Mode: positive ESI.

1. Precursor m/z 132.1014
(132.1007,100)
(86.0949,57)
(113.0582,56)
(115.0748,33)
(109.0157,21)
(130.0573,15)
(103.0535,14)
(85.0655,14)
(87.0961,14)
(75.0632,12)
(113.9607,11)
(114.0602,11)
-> Ion formula probably C6H14NO2+. This scan alone may not settle the call. tR 59 s.

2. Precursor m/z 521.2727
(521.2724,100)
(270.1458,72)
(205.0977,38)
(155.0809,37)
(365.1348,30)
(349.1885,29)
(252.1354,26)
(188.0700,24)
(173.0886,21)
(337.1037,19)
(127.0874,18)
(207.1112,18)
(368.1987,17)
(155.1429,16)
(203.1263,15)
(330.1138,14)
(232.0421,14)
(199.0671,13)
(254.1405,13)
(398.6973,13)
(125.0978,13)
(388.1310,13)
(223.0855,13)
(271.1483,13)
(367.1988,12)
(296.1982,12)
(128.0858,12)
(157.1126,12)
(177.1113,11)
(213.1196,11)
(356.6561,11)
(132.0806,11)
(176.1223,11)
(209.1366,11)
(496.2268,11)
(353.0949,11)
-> Small ions: 155.1429 C10H19O+, 132.0806 C9H10N+. Formula: undetermined. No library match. tR 60 s.

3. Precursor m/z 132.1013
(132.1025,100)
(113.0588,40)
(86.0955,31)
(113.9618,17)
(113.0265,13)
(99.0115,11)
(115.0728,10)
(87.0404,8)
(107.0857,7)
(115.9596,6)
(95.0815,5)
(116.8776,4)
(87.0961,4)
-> Ion formula probably C6H14NO2+. This scan alone may not settle the call. tR 61 s.

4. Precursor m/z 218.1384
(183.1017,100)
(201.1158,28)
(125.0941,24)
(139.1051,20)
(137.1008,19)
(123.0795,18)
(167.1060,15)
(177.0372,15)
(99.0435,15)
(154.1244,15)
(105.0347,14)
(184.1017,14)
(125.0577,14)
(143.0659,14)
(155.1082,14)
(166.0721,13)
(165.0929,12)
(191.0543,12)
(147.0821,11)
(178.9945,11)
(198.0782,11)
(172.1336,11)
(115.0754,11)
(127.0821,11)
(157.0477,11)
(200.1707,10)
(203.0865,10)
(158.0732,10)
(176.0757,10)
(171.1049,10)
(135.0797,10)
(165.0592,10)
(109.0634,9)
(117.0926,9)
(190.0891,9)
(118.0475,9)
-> Ion formula C10H20NO4+; adduct and structure open. tR 62 s.

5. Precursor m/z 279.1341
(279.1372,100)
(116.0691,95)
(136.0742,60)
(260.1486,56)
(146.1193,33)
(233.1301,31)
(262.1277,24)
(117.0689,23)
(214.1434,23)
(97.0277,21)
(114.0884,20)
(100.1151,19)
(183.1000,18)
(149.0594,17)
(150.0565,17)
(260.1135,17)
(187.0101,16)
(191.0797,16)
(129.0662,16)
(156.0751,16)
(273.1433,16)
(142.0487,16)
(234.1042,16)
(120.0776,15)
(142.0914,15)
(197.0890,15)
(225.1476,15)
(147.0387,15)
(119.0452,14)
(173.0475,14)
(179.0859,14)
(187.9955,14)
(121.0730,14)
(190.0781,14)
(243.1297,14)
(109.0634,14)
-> Small ions: 142.0487 C6H8NO3+, 117.0689 C9H9+. Formula: undetermined. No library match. tR 63 s.

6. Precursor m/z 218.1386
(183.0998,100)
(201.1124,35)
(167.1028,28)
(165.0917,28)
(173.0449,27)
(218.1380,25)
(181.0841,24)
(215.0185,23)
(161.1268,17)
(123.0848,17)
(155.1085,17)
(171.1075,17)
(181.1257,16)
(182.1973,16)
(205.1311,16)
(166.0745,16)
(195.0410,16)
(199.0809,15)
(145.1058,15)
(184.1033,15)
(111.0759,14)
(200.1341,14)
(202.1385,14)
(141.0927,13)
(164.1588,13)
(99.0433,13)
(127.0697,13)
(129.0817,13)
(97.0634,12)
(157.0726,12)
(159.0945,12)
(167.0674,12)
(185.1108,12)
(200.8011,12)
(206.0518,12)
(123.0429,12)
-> Ion formula C10H20NO4+; adduct and structure open. Some main peaks are unassigned, so the spectrum may be mixed. tR 63 s.

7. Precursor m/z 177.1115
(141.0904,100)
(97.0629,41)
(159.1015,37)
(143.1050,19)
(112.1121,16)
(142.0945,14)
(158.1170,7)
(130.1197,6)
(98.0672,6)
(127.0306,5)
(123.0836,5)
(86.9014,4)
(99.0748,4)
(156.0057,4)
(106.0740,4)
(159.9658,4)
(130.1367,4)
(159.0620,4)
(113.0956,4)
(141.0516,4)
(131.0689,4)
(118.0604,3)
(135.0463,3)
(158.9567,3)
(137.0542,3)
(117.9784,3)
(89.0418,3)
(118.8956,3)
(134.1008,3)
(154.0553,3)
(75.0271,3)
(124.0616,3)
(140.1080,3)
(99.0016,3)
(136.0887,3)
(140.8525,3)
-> Ion C8H17O4+, likely [M+H]+ of C8H16O4; structure open. This scan alone may not settle the call. tR 64 s.
Fragment ions: 159.1015 = C8H15O3+; 141.0904 = C8H13O2+

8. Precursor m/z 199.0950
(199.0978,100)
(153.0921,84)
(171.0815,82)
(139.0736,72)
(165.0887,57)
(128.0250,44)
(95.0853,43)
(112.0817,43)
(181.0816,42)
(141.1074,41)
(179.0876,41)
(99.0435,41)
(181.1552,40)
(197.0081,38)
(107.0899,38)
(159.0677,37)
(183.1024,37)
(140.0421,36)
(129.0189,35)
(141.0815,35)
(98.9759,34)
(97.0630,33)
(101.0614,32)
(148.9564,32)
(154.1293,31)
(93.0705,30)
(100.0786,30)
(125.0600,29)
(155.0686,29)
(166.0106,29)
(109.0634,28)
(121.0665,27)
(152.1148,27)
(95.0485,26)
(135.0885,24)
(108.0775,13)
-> Precursor loses HF to 179.0876, C2H4O2 to 139.0736. Small ions: 125.0600 C7H9O2+, 95.0853 C7H11+. Formula: undetermined. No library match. tR 64 s.

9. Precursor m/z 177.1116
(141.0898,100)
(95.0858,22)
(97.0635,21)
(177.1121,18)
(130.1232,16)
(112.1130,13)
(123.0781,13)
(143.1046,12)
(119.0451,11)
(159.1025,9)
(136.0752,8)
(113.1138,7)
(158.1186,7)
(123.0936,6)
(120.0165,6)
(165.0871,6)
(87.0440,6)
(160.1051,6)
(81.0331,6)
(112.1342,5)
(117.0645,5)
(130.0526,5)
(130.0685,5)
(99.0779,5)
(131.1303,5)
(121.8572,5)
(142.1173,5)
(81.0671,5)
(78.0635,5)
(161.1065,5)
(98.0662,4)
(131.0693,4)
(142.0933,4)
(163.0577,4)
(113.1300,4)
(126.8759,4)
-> Ion C8H17O4+, likely [M+H]+ of C8H16O4; structure open. tR 67 s.
Fragment ions: 177.1121 = C8H17O4+ precursor; 141.0898 = C8H13O2+; 131.0693 = C6H11O3+; 97.0635 = C6H9O+; 95.0858 = C7H11+; 87.0440 = C4H7O2+; 81.0331 = C5H5O+

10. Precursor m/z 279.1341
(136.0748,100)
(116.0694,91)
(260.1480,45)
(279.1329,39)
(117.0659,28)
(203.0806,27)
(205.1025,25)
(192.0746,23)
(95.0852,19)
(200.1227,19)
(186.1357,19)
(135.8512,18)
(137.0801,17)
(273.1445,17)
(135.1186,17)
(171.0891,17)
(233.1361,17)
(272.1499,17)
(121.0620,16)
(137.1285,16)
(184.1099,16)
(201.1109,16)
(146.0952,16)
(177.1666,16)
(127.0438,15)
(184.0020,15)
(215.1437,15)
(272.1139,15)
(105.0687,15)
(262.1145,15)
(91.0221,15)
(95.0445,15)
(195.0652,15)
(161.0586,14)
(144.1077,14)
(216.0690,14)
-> Ion formula probably C14H19N2O4+. This spectrum alone may not be enough to confirm it. tR 67 s.

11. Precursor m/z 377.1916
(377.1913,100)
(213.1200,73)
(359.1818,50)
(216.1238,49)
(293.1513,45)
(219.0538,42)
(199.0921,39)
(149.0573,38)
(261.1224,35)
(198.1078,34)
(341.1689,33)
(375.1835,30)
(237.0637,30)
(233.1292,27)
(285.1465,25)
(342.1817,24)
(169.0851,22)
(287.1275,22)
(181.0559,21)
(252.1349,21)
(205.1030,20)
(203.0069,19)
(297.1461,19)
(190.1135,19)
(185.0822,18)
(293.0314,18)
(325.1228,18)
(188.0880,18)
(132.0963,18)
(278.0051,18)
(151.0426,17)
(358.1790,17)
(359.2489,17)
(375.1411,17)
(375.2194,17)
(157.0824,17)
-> Ion formula probably C16H29N2O8+. This spectrum alone may not be enough to confirm it. tR 67 s.

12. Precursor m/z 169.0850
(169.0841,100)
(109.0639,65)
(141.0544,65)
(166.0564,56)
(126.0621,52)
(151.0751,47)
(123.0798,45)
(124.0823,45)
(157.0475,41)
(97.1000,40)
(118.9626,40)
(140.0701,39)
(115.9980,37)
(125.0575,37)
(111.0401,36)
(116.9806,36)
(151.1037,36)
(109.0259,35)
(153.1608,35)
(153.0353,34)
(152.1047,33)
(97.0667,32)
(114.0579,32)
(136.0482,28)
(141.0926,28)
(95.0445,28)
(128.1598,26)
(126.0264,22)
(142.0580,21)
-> Ion formula C9H13O3+; adduct and structure open. This scan alone may not settle the call. Some main peaks are unassigned, so the spectrum may be mixed. tR 69 s.

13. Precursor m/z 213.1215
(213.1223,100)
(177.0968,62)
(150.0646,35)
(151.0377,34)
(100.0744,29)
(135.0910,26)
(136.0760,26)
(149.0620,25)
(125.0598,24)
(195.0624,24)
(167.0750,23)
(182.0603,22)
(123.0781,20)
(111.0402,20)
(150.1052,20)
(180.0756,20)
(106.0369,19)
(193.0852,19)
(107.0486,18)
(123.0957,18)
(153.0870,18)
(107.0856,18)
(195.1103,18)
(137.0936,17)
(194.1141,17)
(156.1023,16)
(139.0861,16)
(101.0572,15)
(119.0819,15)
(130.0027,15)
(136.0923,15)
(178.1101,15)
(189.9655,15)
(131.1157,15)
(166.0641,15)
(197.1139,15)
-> Precursor loses H2O to 195.1103. Small ions: 135.0910 C8H11N2+, 125.0598 C7H9O2+, 107.0856 C8H11+. Formula: undetermined. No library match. tR 70 s.

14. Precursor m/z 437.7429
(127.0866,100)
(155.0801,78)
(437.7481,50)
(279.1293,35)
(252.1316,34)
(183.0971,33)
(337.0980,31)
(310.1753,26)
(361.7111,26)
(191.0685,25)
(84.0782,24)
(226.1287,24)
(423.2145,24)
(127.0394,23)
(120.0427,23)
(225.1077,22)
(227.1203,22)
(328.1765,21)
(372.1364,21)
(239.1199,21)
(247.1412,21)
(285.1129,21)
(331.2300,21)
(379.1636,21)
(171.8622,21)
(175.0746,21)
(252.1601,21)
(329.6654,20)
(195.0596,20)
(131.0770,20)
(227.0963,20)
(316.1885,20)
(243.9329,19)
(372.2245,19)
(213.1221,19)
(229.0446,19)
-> Small ions: 127.0866 C6H11N2O+, 127.0394 C6H7O3+. Formula: undetermined. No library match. tR 70 s.

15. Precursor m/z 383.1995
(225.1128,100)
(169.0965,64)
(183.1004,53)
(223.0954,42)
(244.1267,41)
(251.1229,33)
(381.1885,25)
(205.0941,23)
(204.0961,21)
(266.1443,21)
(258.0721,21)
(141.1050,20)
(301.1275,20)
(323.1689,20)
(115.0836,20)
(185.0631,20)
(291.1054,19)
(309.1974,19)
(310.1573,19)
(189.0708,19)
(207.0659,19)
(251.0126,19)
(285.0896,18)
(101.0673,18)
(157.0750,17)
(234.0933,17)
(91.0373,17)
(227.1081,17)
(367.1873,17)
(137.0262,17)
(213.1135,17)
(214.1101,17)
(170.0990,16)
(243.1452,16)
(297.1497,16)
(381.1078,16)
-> Precursor loses C2H2O3 to 309.1974. Small ions: 157.0750 C10H9N2+. Formula: undetermined. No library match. tR 74 s.

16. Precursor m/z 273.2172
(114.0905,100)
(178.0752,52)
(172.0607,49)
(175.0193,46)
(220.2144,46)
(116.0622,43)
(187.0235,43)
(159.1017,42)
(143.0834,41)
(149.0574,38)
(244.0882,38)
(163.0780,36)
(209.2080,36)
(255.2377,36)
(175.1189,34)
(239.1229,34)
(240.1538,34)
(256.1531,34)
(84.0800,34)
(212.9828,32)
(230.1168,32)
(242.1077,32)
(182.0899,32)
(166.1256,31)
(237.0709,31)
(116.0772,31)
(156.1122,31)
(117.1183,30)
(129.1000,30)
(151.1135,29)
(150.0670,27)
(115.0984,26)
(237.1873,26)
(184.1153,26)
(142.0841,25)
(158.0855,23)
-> Small ions: 159.1017 C8H15O3+, 84.0800 C5H10N+. Commonly read as 84.0800 (lysine or pipecolate immonium), though other structures fit. Formula: undetermined. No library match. tR 78 s.

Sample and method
Organism or sample type: Homo sapiens
MS platform: maXis
Study design: Surface skin metabolomics of surfers sampled at different body sites, plus a surfboard sample. Volunteers were each swabbed at nine body sites. The design allows comparison of body sites.
Preparation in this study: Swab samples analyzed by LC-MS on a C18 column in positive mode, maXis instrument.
Method: C18 column, positive mode, maXis
Material: swab, mouth
Title: Surferbiome London
